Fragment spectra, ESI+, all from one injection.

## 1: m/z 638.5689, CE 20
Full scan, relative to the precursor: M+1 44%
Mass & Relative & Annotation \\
163.158 & 142 &  \\
263.243 & 122 &  \\
264.258 & 216 &  \\
265.250 & 162 & C18H33O+ \\
282.277 & 279 & C18H36NO+ \\
300.271 & 123 & C21H34N+ \\
300.290 & 236 & C18H38NO2+ \\
318.300 & 159 & C18H40NO3+ \\
337.274 & 257 & C21H37O3+ \\
340.360 & 166 & C22H46NO+ \\
341.303 & 850 & C21H41O3+ \\
603.516 & 161 &  \\
622.619 & 1000 &  \\
623.607 & 306 &  \\
Interpretation: Tentative composition C39H76NO5+. Likely class: Glycerolipids. Retention time: 5.6 min.

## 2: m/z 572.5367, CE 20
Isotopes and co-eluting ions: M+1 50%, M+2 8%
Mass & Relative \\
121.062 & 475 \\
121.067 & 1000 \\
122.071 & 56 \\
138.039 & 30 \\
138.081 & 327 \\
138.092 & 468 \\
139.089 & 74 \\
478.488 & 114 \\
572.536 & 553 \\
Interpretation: Ion formula C38H70NO2+; adduct and structure open. This scan alone may not settle the call. Some main peaks are unassigned, so the spectrum may be mixed. Retention time: 5.6 min.

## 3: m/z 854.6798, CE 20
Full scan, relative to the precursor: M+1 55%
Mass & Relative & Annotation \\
149.132 & 70 & C11H17+ \\
161.129 & 66 &  \\
175.150 & 50 & C13H19+ \\
184.084 & 75 &  \\
204.194 & 88 & C11H26NO2+ \\
243.212 & 42 & C18H27+ \\
283.224 & 61 & C17H31O3+ \\
364.280 & 51 &  \\
395.361 & 64 &  \\
395.375 & 109 &  \\
396.362 & 53 & C28H46N+ \\
397.381 & 1000 & C29H49+ \\
398.374 & 117 &  \\
398.396 & 143 & C25H52NO2+ \\
Interpretation: [M+NH4]+ of C53H88O7; probably CCC=CCC=CCC=CCCCCCCCC(=O)OCC1OC(OC2CCC3(C)C(=CCC4C3CCC3(C)C(C(C)CCC(CC)C(C)C)CCC43)C2)C(O)C(O)C1O or a near isomer. Likely class: Steroids and steroid derivatives. Retention time: 5.6 min.
Candidates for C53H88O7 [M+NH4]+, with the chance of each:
  CCC=CCC=CCC=CCCCCCCCC(=O)OCC1OC(OC2CCC3(C)C(=CCC4C3CCC3(C)C(C(C)CCC(CC)C(C)C)CCC43)C2)C(O)C(O)C1O 0.09
  CCCCCCC=CCC=CCCCCCCCC(=O)OCC1OC(OC2CCC3(C)C(=CCC4C3CCC3(C)C(C(C)C=CC(C)C(C)C)CCC43)C2)C(O)C(O)C1O 0.04
  CC=C(CCC(C)C1CCC2C3CC=C4CC(OC5OC(COC(=O)CCCCCCCC=CCC=CCCCCC)C(O)C(O)C5O)CCC4(C)C3CCC12C)C(C)C 0.04
  not listed 0.83

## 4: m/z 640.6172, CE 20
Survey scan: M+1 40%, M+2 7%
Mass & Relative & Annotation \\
252.268 & 99 & C17H34N+ \\
264.268 & 248 & C18H34N+ \\
282.278 & 557 & C18H36NO+ \\
300.268 & 72 & C21H34N+ \\
300.290 & 404 & C18H38NO2+ \\
340.354 & 795 & C22H46NO+ \\
604.576 & 125 &  \\
605.618 & 90 &  \\
622.556 & 127 &  \\
622.609 & 1000 & C40H80NO3+ loss of H2O \\
623.546 & 113 &  \\
623.596 & 167 & C40H79O4+ loss of NH3 \\
623.623 & 205 &  \\
640.619 & 386 & precursor \\
Interpretation: Tentatively the lipid Cer 40:0;O3 (C40H81NO4, [M+H]+). Retention time: 5.6 min.

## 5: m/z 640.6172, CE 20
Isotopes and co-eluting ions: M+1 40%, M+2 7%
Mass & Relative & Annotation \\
123.118 & 583 & C9H15+ \\
264.263 & 238 &  \\
264.276 & 195 &  \\
282.274 & 222 &  \\
282.288 & 343 &  \\
300.284 & 572 &  \\
318.308 & 171 &  \\
340.363 & 219 &  \\
545.442 & 213 &  \\
604.601 & 343 & C40H78NO2+ loss of 2 H2O \\
622.570 & 175 &  \\
622.607 & 1000 & C40H80NO3+ loss of H2O \\
623.602 & 376 & C40H79O4+ loss of NH3 \\
623.637 & 271 &  \\
Interpretation: Likely the lipid Cer 40:0;O3 (C40H81NO4, [M+H]+). Retention time: 5.6 min.

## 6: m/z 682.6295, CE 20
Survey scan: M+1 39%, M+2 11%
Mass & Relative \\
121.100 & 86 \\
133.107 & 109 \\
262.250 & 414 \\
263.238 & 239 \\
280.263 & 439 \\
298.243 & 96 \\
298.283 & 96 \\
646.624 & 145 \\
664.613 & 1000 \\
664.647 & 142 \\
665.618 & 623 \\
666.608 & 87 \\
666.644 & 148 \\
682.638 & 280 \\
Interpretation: Ion formula C42H84NO5+; adduct and structure open. Retention time: 5.6 min.

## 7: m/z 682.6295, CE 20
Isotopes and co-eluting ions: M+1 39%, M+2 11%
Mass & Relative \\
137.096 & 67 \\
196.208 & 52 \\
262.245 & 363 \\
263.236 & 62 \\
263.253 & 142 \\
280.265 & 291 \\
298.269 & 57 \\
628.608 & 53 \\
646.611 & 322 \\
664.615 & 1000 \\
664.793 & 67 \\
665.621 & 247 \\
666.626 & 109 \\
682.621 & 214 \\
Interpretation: Ion formula C42H84NO5+; adduct and structure open. Retention time: 5.6 min.

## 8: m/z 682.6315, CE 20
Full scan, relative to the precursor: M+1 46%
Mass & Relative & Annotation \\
262.255 & 525 & C18H32N+ \\
263.242 & 119 &  \\
280.250 & 169 &  \\
280.272 & 141 &  \\
280.334 & 131 &  \\
281.265 & 135 &  \\
298.278 & 102 &  \\
384.373 & 106 &  \\
646.619 & 370 & C42H80NO3+ loss of 2 H2O \\
647.580 & 89 &  \\
664.622 & 1000 & C42H82NO4+ loss of H2O \\
665.614 & 189 & C42H81O5+ loss of NH3 \\
665.642 & 117 &  \\
666.611 & 100 & C41H80NO5+ loss of CH4 \\
Interpretation: Tentative composition C42H84NO5+. Likely class: Sphingolipids. Retention time: 5.7 min.

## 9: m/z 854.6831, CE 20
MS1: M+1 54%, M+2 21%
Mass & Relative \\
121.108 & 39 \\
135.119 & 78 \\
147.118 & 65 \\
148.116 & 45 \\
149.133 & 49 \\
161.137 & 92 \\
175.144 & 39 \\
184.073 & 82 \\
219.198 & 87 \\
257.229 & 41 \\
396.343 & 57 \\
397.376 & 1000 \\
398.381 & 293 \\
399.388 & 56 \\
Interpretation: Likely formula C53H88O7 ([M+NH4]+, ion C53H92NO7+). Some main peaks are unassigned, so the spectrum may be mixed. Retention time: 5.7 min.

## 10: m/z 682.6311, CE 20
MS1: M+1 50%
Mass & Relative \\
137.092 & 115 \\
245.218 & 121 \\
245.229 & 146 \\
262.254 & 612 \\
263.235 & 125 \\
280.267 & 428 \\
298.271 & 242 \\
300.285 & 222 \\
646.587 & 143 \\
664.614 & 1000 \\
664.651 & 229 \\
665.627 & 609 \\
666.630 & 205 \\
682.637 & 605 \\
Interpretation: Ion formula C42H84NO5+; adduct and structure open. This scan alone may not settle the call. Retention time: 5.7 min.

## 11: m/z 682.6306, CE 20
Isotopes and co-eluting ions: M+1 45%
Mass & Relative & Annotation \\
133.103 & 112 & C10H13+ \\
220.207 & 142 & C15H26N+ \\
245.227 & 118 & C18H29+ \\
262.255 & 506 & C18H32N+ \\
263.240 & 140 &  \\
280.228 & 78 & C17H30NO2+ \\
280.264 & 602 & C18H34NO+ \\
281.263 & 126 &  \\
298.272 & 275 & C18H36NO2+ \\
316.285 & 98 & C18H38NO3+ \\
664.617 & 1000 & C42H82NO4+ loss of H2O \\
665.593 & 262 &  \\
665.643 & 262 &  \\
682.633 & 230 & precursor \\
Interpretation: Tentatively the lipid Cer 42:1;O4 (C42H83NO5, [M+H]+). Retention time: 5.7 min.

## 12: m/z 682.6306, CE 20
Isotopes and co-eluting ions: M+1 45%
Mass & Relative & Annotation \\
147.120 & 75 &  \\
245.228 & 135 & C18H29+ \\
262.248 & 314 &  \\
262.263 & 114 &  \\
263.248 & 169 &  \\
280.267 & 564 & C18H34NO+ \\
298.283 & 227 &  \\
646.599 & 113 &  \\
646.625 & 78 &  \\
664.621 & 1000 & C42H82NO4+ loss of H2O \\
665.623 & 230 &  \\
665.647 & 215 &  \\
666.630 & 104 &  \\
682.640 & 554 & precursor \\
Interpretation: Likely formula C42H83NO5 ([M+H]+, ion C42H84NO5+). Likely class: Sphingolipids. Retention time: 5.7 min.

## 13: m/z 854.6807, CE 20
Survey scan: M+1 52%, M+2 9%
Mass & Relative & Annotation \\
135.117 & 43 & C10H15+ \\
136.123 & 37 &  \\
147.120 & 62 &  \\
161.139 & 44 &  \\
184.064 & 59 &  \\
285.250 & 103 &  \\
325.289 & 41 & C24H37+ \\
395.329 & 41 & C28H43O+ \\
397.386 & 1000 & C29H49+ \\
398.302 & 61 &  \\
398.388 & 376 &  \\
398.418 & 42 &  \\
405.257 & 42 & C31H33+ \\
854.680 & 40 & precursor \\
Interpretation: [M+NH4]+ of C53H88O7; probably CCC=CCC=CCC=CCCCCCCCC(=O)OCC1OC(OC2CCC3(C)C(=CCC4C3CCC3(C)C(C(C)CCC(CC)C(C)C)CCC43)C2)C(O)C(O)C1O or a near isomer. Likely class: Steroids and steroid derivatives. Retention time: 5.7 min.
Candidates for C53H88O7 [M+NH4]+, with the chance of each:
  CCC=CCC=CCC=CCCCCCCCC(=O)OCC1OC(OC2CCC3(C)C(=CCC4C3CCC3(C)C(C(C)CCC(CC)C(C)C)CCC43)C2)C(O)C(O)C1O 0.14
  not listed 0.86

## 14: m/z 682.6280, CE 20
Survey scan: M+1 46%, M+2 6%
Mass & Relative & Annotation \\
262.252 & 367 & C18H32N+ \\
280.261 & 360 & C18H34NO+ \\
298.280 & 172 &  \\
426.380 & 73 &  \\
628.600 & 166 & C42H78NO2+ loss of 3 H2O \\
629.603 & 113 & C39H81O5+ loss of C3H3N \\
646.583 & 194 &  \\
646.617 & 225 & C42H80NO3+ loss of 2 H2O \\
664.553 & 100 &  \\
664.623 & 1000 & C42H82NO4+ loss of H2O \\
665.598 & 130 &  \\
665.629 & 356 &  \\
666.619 & 244 &  \\
682.626 & 147 &  \\
Interpretation: Tentative composition C42H84NO5+. Retention time: 5.7 min.

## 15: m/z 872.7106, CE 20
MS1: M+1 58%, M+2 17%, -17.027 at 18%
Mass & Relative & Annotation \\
262.253 & 192 & C18H32N+ \\
280.258 & 164 &  \\
298.279 & 137 &  \\
592.278 & 214 &  \\
593.277 & 286 &  \\
674.643 & 191 & C44H84NO3+ loss of C6H14O7 \\
687.626 & 706 &  \\
688.631 & 253 &  \\
692.654 & 960 & C44H86NO4+ loss of C6H12O6 \\
693.647 & 268 &  \\
693.673 & 224 & C45H89O4+ loss of C5H9NO6 \\
710.662 & 1000 & C44H88NO5+ loss of C6H10O5 \\
711.650 & 211 & C44H87O6+ loss of C6H11NO4 \\
711.686 & 201 & C45H91O5+ loss of C5H7NO5 \\
Interpretation: Likely formula C50H97NO10 ([M+H]+, ion C50H98NO10+). This scan alone may not settle the call. Retention time: 5.7 min.

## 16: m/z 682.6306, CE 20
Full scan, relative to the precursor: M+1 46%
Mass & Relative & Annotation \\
121.100 & 96 &  \\
135.124 & 147 &  \\
142.120 & 396 &  \\
262.250 & 352 & C18H32N+ \\
280.263 & 772 & C18H34NO+ \\
298.251 & 210 &  \\
384.389 & 107 &  \\
629.622 & 314 &  \\
646.624 & 224 &  \\
664.595 & 231 &  \\
664.628 & 1000 & C42H82NO4+ loss of H2O \\
665.604 & 258 & C42H81O5+ loss of NH3 \\
665.631 & 223 &  \\
667.641 & 153 &  \\
Interpretation: Likely formula C42H83NO5 ([M+H]+, ion C42H84NO5+). Likely class: Sphingolipids. Retention time: 5.7 min.

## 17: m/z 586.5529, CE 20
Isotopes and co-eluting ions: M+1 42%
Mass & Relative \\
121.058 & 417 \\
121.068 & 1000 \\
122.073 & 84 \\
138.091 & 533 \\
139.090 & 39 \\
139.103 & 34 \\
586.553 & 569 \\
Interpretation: Ion formula C39H72NO2+; adduct and structure open. This scan alone may not settle the call. Some main peaks are unassigned, so the spectrum may be mixed. Retention time: 5.7 min.

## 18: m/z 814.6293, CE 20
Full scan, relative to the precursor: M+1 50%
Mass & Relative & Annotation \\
137.137 & 45 &  \\
151.149 & 53 & C11H19+ \\
184.071 & 151 & C5H15NO4P+ \\
184.084 & 105 &  \\
200.154 & 31 &  \\
306.277 & 71 & C20H36NO+ \\
673.613 & 1000 & C44H81O4+ loss of C2H8NO4P \\
674.607 & 733 &  \\
675.619 & 88 &  \\
687.609 & 60 &  \\
687.637 & 97 &  \\
688.626 & 94 & C44H82NO4+ loss of C2H7O4P \\
814.625 & 122 & precursor \\
Interpretation: Tentative composition C46H89NO8P+. Likely class: Glycerophospholipids. Retention time: 5.8 min.

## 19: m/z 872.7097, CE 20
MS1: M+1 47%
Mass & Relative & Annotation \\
262.253 & 184 & C18H32N+ \\
533.257 & 418 &  \\
592.284 & 134 &  \\
593.264 & 598 &  \\
594.270 & 385 &  \\
687.625 & 735 &  \\
688.630 & 286 &  \\
692.640 & 782 & C47H82NO2+ loss of C3H16O8 \\
692.664 & 421 & C48H86NO+ loss of C2H12O9 \\
693.654 & 347 & C48H85O2+ loss of C2H13NO8 \\
693.686 & 166 & C49H89O+ loss of CH9NO9 \\
710.667 & 1000 & C44H88NO5+ loss of C6H10O5 \\
711.647 & 304 & C44H87O6+ loss of C6H11NO4 \\
711.685 & 232 & C45H91O5+ loss of C5H7NO5 \\
Interpretation: Likely formula C50H97NO10 ([M+H]+, ion C50H98NO10+). This scan alone may not settle the call. Retention time: 5.8 min.

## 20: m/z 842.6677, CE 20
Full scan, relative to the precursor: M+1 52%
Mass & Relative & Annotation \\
121.098 & 36 &  \\
165.167 & 37 &  \\
175.155 & 36 &  \\
184.075 & 1000 &  \\
185.078 & 54 &  \\
243.215 & 49 &  \\
383.364 & 410 & C28H47+ \\
383.377 & 202 &  \\
384.368 & 140 &  \\
659.579 & 130 &  \\
842.664 & 200 & precursor \\
Interpretation: Likely formula C48H92NO8P ([M+H]+, ion C48H93NO8P+). Likely class: Glycerophospholipids. This scan alone may not settle the call. Retention time: 5.8 min.

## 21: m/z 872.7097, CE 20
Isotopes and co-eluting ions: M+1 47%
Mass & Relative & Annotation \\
262.256 & 170 &  \\
533.253 & 533 &  \\
592.272 & 214 &  \\
593.275 & 902 &  \\
594.273 & 276 &  \\
687.618 & 724 & C41H83O7+ loss of C9H15NO3 \\
687.650 & 249 & C42H87O6+ loss of C8H11NO4 \\
688.629 & 495 &  \\
692.655 & 774 & C44H86NO4+ loss of C6H12O6 \\
693.656 & 517 & C48H85O2+ loss of C2H13NO8 \\
694.640 & 171 & C43H84NO5+ loss of C7H14O5 \\
710.656 & 1000 &  \\
711.665 & 469 & C48H87O3+ loss of C2H11NO7 \\
711.697 & 195 & C49H91O2+ loss of CH7NO8 \\
Interpretation: Likely formula C50H97NO10 ([M+H]+, ion C50H98NO10+). Likely class: Sphingolipids. Retention time: 5.8 min.

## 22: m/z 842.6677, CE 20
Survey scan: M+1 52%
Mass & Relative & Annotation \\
123.119 & 38 &  \\
135.120 & 33 &  \\
147.118 & 81 & C11H15+ \\
161.137 & 46 &  \\
184.073 & 1000 & C5H15NO4P+ \\
185.078 & 76 &  \\
185.088 & 97 &  \\
201.162 & 47 & C15H21+ \\
383.369 & 326 & C28H47+ \\
384.378 & 157 &  \\
658.600 & 42 &  \\
659.593 & 178 &  \\
660.607 & 65 &  \\
842.655 & 144 & precursor \\
Interpretation: Likely formula C48H92NO8P ([M+H]+, ion C48H93NO8P+). Likely class: Glycerophospholipids. This scan alone may not settle the call. Retention time: 5.8 min.

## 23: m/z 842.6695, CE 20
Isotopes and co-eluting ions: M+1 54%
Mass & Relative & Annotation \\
135.119 & 45 &  \\
147.120 & 78 &  \\
184.074 & 1000 &  \\
185.076 & 49 &  \\
243.208 & 38 &  \\
353.250 & 34 &  \\
383.363 & 571 &  \\
384.367 & 109 &  \\
384.382 & 69 & C24H50NO2+ \\
659.567 & 185 &  \\
659.602 & 224 & C43H79O4+ loss of C5H14NO4P \\
659.631 & 61 &  \\
842.674 & 262 &  \\
Interpretation: Likely formula C48H92NO8P ([M+H]+, ion C48H93NO8P+). This scan alone may not settle the call. Retention time: 5.8 min.

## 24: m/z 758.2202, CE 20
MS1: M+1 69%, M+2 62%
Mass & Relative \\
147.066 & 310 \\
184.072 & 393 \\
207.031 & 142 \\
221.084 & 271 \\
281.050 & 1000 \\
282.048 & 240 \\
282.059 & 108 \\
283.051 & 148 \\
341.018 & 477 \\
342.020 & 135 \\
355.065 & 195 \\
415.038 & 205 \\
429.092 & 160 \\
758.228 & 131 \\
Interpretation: Likely siloxane background ion. This scan alone may not settle the call. Retention time: 5.8 min.

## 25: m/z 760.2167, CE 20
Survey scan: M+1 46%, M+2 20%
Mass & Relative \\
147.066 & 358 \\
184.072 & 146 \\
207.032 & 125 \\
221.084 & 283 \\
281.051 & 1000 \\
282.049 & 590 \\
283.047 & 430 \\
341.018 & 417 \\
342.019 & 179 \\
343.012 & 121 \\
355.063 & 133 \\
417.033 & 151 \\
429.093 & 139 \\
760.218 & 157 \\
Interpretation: Likely siloxane background ion. Retention time: 5.9 min.

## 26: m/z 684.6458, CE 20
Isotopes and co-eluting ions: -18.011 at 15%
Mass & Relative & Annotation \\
135.117 & 36 &  \\
264.263 & 128 &  \\
270.275 & 58 &  \\
282.217 & 49 &  \\
282.277 & 731 & C18H36NO+ \\
283.282 & 59 &  \\
300.289 & 114 & C18H38NO2+ \\
319.310 & 67 &  \\
630.611 & 46 & C42H80NO2+ loss of 3 H2O \\
648.621 & 197 & C42H82NO3+ loss of 2 H2O \\
649.638 & 49 &  \\
666.576 & 135 &  \\
666.634 & 1000 & C42H84NO4+ loss of H2O \\
667.651 & 245 &  \\
Interpretation: Likely formula C42H85NO5 ([M+H]+, ion C42H86NO5+). Retention time: 5.9 min.

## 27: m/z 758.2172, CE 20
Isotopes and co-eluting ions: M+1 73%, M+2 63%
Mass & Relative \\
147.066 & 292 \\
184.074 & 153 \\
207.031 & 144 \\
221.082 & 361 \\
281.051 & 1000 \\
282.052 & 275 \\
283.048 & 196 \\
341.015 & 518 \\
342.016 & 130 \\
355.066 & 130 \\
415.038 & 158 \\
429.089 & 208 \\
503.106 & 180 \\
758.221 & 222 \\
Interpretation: Likely siloxane background ion. Retention time: 5.9 min.

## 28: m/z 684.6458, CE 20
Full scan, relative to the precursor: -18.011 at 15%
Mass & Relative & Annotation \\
121.105 & 57 &  \\
252.252 & 62 &  \\
264.266 & 289 & C18H34N+ \\
265.241 & 56 &  \\
265.258 & 70 &  \\
282.280 & 482 & C18H36NO+ \\
283.277 & 194 &  \\
300.289 & 250 & C18H38NO2+ \\
436.410 & 80 &  \\
648.626 & 123 & C42H82NO3+ loss of 2 H2O \\
648.656 & 96 &  \\
666.645 & 733 & C42H84NO4+ loss of H2O \\
667.654 & 1000 &  \\
667.733 & 69 &  \\
Interpretation: Ion formula C42H86NO5+; adduct and structure open. This scan alone may not settle the call. Retention time: 5.9 min.

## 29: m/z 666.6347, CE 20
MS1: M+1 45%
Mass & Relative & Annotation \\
262.250 & 506 & C18H32N+ \\
263.251 & 136 &  \\
280.264 & 417 & C18H34NO+ \\
298.269 & 279 &  \\
298.283 & 87 &  \\
316.287 & 245 & C18H38NO3+ \\
368.388 & 235 & C24H50NO+ \\
630.622 & 121 & C42H80NO2+ loss of 2 H2O \\
631.620 & 91 &  \\
648.633 & 1000 & C42H82NO3+ loss of H2O \\
649.601 & 202 &  \\
649.636 & 634 &  \\
650.642 & 74 &  \\
666.639 & 605 & precursor \\
Interpretation: Tentatively the lipid Cer 42:1;O3 (C42H83NO4, [M+H]+). Retention time: 5.9 min.

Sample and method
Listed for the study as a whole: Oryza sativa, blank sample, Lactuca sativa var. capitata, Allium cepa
Mass spectrometer: Waters Xevo G2 Q-Tof
Sample metadata: organism: Allium tuberosum; tissue: leaf, stem; growth med: soil (promix and vermiculite)
Project: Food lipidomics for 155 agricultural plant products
